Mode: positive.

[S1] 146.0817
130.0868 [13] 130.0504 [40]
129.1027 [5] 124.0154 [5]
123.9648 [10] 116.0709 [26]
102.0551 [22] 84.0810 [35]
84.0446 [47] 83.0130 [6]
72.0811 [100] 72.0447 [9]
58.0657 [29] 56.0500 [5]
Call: C6H12NO3+; most likely C6H11NO3 as [M+H]+. No structure assigned. (p = 0.86). Retention 138 s.
Peaks: 56.0500 C3H6N+ | 58.0657 C3H8N+ | 72.0447 C3H6NO+ | 72.0811 C4H10N+ | 83.0130 C4H3O2+ | 84.0446 C4H6NO+ | 84.0810 C5H10N+ | 102.0551 C4H8NO2+ | 116.0709 C5H10NO2+ | 130.0504 C5H8NO3+

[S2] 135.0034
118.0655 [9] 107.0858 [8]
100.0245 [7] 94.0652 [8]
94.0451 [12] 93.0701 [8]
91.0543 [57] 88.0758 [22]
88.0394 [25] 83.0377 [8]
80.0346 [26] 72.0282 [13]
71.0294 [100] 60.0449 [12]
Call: No formula scored well. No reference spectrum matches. Retention 138 s.

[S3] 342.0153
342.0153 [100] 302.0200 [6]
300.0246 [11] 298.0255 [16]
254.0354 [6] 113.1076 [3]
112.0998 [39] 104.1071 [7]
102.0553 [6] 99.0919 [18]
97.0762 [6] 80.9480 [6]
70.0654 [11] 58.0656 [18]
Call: Losses from the precursor: CO2 to 298.0255. Fragments with one fitting formula: 113.1076 C6H13N2+, 104.1071 C5H14NO+, 102.0553 C4H8NO2+, 99.0919 C5H11N2+, 97.0762 C5H9N2+, 70.0654 C4H8N+, 58.0656 C3H8N+. Often a marker: 104.1071 (choline), 70.0654 (proline immonium); isomers are possible. No formula scored well. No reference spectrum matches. Retention 139 s.

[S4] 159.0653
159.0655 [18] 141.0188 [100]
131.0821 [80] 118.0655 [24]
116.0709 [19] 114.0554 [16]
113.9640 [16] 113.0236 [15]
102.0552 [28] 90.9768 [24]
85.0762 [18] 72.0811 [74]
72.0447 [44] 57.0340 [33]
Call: Ion formula probably C7H11O4+. May be an in-source fragment. Much of the strong signal is not assigned to this ion. Retention 139 s.

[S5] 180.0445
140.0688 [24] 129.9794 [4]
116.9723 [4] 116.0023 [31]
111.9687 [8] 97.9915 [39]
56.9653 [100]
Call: Probably not a sample metabolite as such: calcium adduct ion, CaC6H10N3O+. (p = 0.52). Retention 140 s.

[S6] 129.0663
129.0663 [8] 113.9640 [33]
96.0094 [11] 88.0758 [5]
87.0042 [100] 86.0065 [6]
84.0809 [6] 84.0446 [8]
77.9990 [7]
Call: Ion formula probably C5H9N2O2+. Another ion of the same compound would help confirm this. Much of the strong signal is not assigned to this ion. Retention 143 s.

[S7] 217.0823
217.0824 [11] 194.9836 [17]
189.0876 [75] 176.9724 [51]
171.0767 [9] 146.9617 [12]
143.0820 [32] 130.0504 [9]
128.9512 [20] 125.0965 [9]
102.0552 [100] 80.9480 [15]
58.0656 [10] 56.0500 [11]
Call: C8H13N2O5+; most likely C8H12N2O5 as [M+H]+. No structure assigned. Class: Carboxylic acids and derivatives. (p = 0.81). Retention 144 s.
Structure candidates, most likely first: 19% 2-[4-(carboxymethyl)-3-oxopiperazin-1-yl]acetic acid, O=C(O)CN1CCN(CC(=O)O)C(=O)C1 as [M+H]+ | 7% Ethylenediaminetriacetic acid, O=C(O)CNCCN(CC(=O)O)CC(=O)O as [M+H-H2O]+ | 74% other
Peaks: 56.0500 C3H6N+ | 58.0656 C3H8N+ | 102.0552 C4H8NO2+ | 130.0504 C5H8NO3+ | 143.0820 C6H11N2O2+ | 171.0767 C7H11N2O3+ | 189.0876 C7H13N2O4+ | 217.0824 precursor

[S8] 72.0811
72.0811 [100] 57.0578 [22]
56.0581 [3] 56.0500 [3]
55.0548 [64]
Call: C4H10N+; most likely C4H9N as [M+H]+. No structure assigned. (p = 0.87). Retention 147 s.
Peaks: 55.0548 C4H7+ | 56.0500 C3H6N+ | 72.0811 precursor

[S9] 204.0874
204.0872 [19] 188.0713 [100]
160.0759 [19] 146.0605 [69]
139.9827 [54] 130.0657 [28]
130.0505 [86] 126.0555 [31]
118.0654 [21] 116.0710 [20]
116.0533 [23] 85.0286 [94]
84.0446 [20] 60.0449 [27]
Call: Ion formula C8H14NO5+; adduct and structure open. Retention 147 s.

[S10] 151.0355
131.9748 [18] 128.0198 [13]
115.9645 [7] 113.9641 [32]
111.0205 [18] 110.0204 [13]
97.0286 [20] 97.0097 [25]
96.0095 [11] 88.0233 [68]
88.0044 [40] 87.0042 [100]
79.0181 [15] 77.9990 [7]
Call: Fragments with one fitting formula: 97.0286 C5H5O2+. No formula scored well. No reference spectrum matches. Retention 148 s.

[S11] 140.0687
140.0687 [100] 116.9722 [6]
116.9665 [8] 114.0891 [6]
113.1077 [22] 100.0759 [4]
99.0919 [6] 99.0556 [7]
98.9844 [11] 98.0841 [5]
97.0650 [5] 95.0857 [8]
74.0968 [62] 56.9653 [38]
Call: Fragments with one fitting formula: 100.0759 C5H10NO+, 99.0556 C4H7N2O+. No formula scored well. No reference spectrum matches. Retention 150 s.

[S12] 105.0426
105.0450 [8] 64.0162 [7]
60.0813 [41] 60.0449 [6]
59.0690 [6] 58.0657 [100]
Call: Ion formula C4H6N2Na+; adduct and structure open. Another ion of the same compound would help confirm this. Retention 150 s.

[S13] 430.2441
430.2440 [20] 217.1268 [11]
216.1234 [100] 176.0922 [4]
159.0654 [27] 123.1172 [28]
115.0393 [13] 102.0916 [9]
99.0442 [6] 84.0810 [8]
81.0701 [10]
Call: [M+H]+ of C21H35NO8, probably COC(=O)CCC(=O)OCCN1C(C)(C)CC(OC(=O)CCC(=O)OC)CC1(C)C. Class: Carboxylic acids and derivatives. (p = 0.78). Retention 151 s.
Structure candidates for C21H35NO8 [M+H]+, most likely first: 78% COC(=O)CCC(=O)OCCN1C(C)(C)CC(OC(=O)CCC(=O)OC)CC1(C)C | 22% other
Peaks: 81.0701 C6H9+ | 84.0810 C5H10N+ tetrahydropyridinium (piperidine type) | 99.0442 C5H7O2+ | 102.0916 C5H12NO+ | 115.0393 C5H7O3+ | 123.1172 C9H15+ | 159.0654 C7H11O4+ | 176.0922 C7H14NO4+ | 216.1234 C10H18NO4+ | 430.2440 precursor

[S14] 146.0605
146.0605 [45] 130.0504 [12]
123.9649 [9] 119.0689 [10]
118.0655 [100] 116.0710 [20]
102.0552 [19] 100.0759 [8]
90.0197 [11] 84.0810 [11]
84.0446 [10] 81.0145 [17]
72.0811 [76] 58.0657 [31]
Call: Ion formula probably C9H8NO+. May be an in-source fragment. Retention 152 s.

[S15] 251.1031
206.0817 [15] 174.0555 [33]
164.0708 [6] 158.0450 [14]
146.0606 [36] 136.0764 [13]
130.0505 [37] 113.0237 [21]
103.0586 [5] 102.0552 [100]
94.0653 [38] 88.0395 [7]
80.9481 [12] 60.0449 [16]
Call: Tentatively methyl 4-(2-aminophenyl)-2-formamido-4-oxobutanoate, COC(=O)C(CC(=O)c1ccccc1N)NC=O or a related isomer (C12H14N2O4, [M+H]+). Class: Carboxylic acids and derivatives. (p = 0.51). Retention 155 s.
Structure candidates for C12H14N2O4 [M+H]+, most likely first: 34% methyl 4-(2-aminophenyl)-2-formamido-4-oxobutanoate, COC(=O)C(CC(=O)c1ccccc1N)NC=O | 66% other
Peaks: 60.0449 C2H6NO+ | 88.0395 C3H6NO2+ | 94.0653 C6H8N+ | 102.0552 C4H8NO2+ | 113.0237 C5H5O3+ | 130.0505 C5H8NO3+ | 136.0764 C8H10NO+ | 146.0606 C9H8NO+ | 158.0450 C6H8NO4+ | 164.0708 C9H10NO2+ | 174.0555 C10H8NO2+ | 206.0817 C11H12NO3+

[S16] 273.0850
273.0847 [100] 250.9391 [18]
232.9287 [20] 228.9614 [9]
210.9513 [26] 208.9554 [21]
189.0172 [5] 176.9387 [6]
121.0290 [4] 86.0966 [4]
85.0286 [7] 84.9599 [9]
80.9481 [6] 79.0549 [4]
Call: Ion formula C12H14N2NaO4+; adduct and structure open. Another ion of the same compound would help confirm this. Retention 155 s.

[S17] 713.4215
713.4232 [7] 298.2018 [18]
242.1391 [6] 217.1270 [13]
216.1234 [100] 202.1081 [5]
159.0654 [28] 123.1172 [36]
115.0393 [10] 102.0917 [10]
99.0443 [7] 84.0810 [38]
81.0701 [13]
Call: Ion formula probably C36H61N2O12+. (p = 0.67). Retention 156 s.
Peaks: 81.0701 C6H9+ | 84.0810 C5H10N+ | 99.0443 C5H7O2+ | 102.0917 C5H12NO+ | 115.0393 C5H7O3+ | 123.1172 C9H15+ | 159.0654 C7H11O4+ | 202.1081 C9H16NO4+ | 216.1234 C10H18NO4+ | 242.1391 C12H20NO4+ | 298.2018 C16H28NO4+ | 713.4232 precursor

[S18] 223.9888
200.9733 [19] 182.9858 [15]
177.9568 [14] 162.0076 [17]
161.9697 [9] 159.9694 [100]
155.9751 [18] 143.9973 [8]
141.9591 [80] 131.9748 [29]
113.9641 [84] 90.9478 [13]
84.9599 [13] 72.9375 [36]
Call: Likely inorganic or metal-containing ion. (p = 0.80). Retention 156 s.

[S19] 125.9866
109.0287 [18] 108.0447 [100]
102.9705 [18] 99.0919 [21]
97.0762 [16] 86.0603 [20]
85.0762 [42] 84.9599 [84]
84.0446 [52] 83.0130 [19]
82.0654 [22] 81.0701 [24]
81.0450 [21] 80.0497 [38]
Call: No formula scored well. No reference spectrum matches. Retention 158 s.

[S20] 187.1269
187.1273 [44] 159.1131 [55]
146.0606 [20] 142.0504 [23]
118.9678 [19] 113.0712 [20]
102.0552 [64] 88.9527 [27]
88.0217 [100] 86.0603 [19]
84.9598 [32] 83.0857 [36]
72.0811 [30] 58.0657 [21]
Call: Ion formula probably C9H19N2S+. This spectrum alone may not be enough to confirm it. Much of the strong signal is not assigned to this ion. Retention 159 s.

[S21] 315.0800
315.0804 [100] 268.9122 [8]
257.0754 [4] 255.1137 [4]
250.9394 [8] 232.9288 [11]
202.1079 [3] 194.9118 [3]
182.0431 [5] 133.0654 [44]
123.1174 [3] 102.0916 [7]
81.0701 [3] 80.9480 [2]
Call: [M+Na]+ of C10H16N2O8, probably EDTA, O=C(O)CN(CCN(CC(=O)O)CC(=O)O)CC(=O)O. Another ion of the same compound would help confirm this. (p = 0.81). Retention 161 s.
Peaks: 81.0701 C6H9+ | 102.0916 C5H12NO+ | 133.0654 C9H9O+ | 182.0431 C6H9NNaO4+ | 202.1079 C9H16NO4+ | 257.0754 C8H14N2NaO6+ | 315.0804 precursor

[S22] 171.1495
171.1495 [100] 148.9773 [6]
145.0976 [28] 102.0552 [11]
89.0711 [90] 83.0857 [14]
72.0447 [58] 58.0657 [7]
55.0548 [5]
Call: C9H19N2O+; most likely C9H18N2O as [M+H]+. No structure assigned. (p = 0.87). Retention 163 s.
Structure candidates for C9H18N2O [M+H]+, most likely first: 24% 3-Cyclohexyl-1,1-dimethylurea, CN(C)C(=O)NC1CCCCC1 | 76% other
Peaks: 55.0548 C4H7+ | 58.0657 C3H8N+ | 72.0447 C3H6NO+ | 83.0857 C6H11+ | 89.0711 C3H9N2O+ | 171.1495 precursor

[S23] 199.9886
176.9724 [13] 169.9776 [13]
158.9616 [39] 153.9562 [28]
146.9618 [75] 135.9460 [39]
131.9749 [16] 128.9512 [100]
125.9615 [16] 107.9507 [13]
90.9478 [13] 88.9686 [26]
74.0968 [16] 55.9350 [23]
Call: Likely inorganic or metal-containing ion. (p = 0.80). Retention 165 s.

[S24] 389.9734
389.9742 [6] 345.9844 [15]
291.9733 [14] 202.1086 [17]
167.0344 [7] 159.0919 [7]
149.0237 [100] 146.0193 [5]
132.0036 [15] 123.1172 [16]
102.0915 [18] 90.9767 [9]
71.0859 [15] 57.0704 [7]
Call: Losses from the precursor: CO2 to 345.9844. Fragments with one fitting formula: 159.0919 C10H11N2+, 123.1172 C9H15+, 102.0915 C5H12NO+, 71.0859 C5H11+, 57.0704 C4H9+. No formula scored well. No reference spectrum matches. Retention 165 s.

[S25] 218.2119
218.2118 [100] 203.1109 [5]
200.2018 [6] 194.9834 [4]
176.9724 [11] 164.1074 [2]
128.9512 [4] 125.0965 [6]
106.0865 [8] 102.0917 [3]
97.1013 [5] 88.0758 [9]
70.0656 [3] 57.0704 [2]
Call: Ion formula C12H28NO2+; adduct and structure open. Retention 167 s.

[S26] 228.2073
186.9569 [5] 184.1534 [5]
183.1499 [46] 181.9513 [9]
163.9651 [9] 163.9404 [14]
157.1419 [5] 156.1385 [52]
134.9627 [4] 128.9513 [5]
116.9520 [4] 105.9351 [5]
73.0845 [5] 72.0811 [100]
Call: Ion formula probably C12H26N3O+. (p = 0.58). Retention 168 s.
Peaks: 72.0811 C4H10N+ | 156.1385 C9H18NO+ | 183.1499 C10H19N2O+

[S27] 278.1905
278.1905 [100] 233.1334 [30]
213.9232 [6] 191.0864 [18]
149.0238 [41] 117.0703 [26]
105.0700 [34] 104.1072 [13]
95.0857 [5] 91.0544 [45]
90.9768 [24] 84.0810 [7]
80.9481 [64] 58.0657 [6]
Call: Ion formula C20H24N+; adduct and structure open. Class: Dibenzocycloheptenes. (p = 1.00). Retention 169 s.
Peaks: 58.0657 C3H8N+ | 84.0810 C5H10N+ | 91.0544 C7H7+ | 95.0857 C7H11+ | 105.0700 C8H9+ | 117.0703 C9H9+ | 191.0864 C15H11+ | 233.1334 C18H17+ | 278.1905 precursor

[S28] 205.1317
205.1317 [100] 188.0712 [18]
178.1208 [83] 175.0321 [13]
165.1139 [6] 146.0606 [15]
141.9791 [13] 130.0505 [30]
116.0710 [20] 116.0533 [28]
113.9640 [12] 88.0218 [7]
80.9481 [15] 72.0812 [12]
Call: Ion formula C10H18N2NaO+; adduct and structure open. Another ion of the same compound would help confirm this. Retention 170 s.

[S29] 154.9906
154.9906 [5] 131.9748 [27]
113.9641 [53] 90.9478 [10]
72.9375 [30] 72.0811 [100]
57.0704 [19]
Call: Probably not a sample metabolite as such: iron adduct ion, FeC4H7N2O+. (p = 0.94). Retention 172 s.

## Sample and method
Organism or sample type: Mus musculus
MS platform: Q Exactive
Preparation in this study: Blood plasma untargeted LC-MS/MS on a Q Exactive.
Material: blood plasma
Time: 10 weeks
Data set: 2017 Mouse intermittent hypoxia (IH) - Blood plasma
